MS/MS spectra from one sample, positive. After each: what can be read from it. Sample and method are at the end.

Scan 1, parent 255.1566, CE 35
255.158 100 = C12H24NaO4+ precursor
80.948 8
57.070 6 = C4H9+ loss of C8H15NaO4
69.070 5 = C5H9+ loss of C7H15NaO4
95.086 5 = C7H11+ loss of C5H13NaO4
81.070 4 = C6H9+ loss of C6H15NaO4
195.138 4 = C12H19O2+ loss of H5NaO2
55.054 4 = C4H7+
93.070 4 = C7H9+ loss of C5H15NaO4
135.117 3 = C10H15+ loss of C2H9NaO4
84.960 3
107.086 3 = C8H11+ loss of C4H13NaO4
83.086 3 = C6H11+ loss of C6H13NaO4
109.102 3 = C8H13+ loss of C4H11NaO4
Result: Tentative composition C12H24NaO4+. Another ion of the same compound would help confirm this. (p = 0.85). Eluted at 606 s.

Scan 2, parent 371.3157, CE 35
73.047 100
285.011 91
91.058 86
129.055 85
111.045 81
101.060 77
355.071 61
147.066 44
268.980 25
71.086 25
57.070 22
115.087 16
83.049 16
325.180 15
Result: Composition C22H43O4+; not identified further. The spectrum may be mixed. Eluted at 606 s.

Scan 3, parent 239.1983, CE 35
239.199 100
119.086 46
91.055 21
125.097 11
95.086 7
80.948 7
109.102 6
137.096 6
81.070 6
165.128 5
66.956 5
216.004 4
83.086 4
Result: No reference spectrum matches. Formula candidates: C13H28NaO2+ (score 0.24, explains 68%). Small ions: 165.128 C11H17O+. Eluted at 606 s.

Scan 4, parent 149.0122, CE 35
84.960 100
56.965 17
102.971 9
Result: Reads as calcium adduct ion (CaC3H9O4+). (p = 0.96). Eluted at 608 s.

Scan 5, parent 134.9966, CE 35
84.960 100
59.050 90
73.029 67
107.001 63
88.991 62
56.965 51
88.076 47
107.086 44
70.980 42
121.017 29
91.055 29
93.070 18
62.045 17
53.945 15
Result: Reads as metal adduct ion. (p = 0.85) The spectrum may be mixed. Eluted at 608 s.

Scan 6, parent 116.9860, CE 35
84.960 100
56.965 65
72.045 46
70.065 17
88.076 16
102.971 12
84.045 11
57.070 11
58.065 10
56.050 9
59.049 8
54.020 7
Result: Reads as inorganic or metal-containing ion. This scan alone may not settle the call. (p = 0.78). Eluted at 608 s.

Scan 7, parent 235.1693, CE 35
235.170 100 = C15H23O2+ precursor
57.070 43 = C4H9+ loss of C11H14O2
179.107 24 = C11H15O2+ loss of C4H8
101.060 18 = C5H9O2+ loss of C10H14
59.050 17 = C3H7O+ loss of C12H16O
84.960 7
217.196 7
73.029 5 = C3H5O2+ loss of C12H18
147.118 4 = C11H15+ loss of C4H8O2
95.086 4 = C7H11+ loss of C8H12O2
93.070 4 = C7H9+ loss of C8H14O2
121.102 4 = C9H13+ loss of C6H10O2
217.161 4 = C15H21O+ loss of H2O
119.086 4 = C9H11+ loss of C6H12O2
Result: Composition C15H23O2+; not identified further. This scan alone may not settle the call. (p = 0.97). Eluted at 609 s.

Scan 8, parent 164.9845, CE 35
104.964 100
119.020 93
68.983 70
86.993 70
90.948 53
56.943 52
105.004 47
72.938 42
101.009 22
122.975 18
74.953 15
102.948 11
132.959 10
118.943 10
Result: Reads as inorganic or metal-containing ion. (p = 0.80). Eluted at 609 s.

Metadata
Organism: Vibrio cholerae
Mass spectrometer: Thermo Fusion Orbitrap
Genotype: wild type
Strain: N16961 background
Method: rp pos
Material: bacterial cells
Sample metadata: sample source: Bacterial origin
Project: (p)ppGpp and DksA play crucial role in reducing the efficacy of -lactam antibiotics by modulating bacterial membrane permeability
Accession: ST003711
